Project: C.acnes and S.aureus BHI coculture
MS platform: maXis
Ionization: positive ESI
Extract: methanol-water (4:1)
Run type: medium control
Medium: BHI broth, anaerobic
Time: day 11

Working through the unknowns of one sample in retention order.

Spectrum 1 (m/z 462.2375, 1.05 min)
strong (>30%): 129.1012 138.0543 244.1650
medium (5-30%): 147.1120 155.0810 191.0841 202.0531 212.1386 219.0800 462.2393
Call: C19H36N5O6S+; most likely C19H35N5O6S as [M+H]+. No structure assigned. Likely class: Polypeptides.

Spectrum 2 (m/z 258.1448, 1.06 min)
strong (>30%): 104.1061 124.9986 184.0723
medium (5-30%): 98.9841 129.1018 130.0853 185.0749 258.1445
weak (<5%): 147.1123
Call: Mass differences fit C5H7NO3 to 129.1018. Low-mass fragments fit 129.1018 C6H13N2O+, 104.1061 C5H14NO+. Possible markers: 104.1061 (choline).

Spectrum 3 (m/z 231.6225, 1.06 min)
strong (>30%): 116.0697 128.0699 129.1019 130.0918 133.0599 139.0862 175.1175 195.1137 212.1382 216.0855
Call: No annotation.
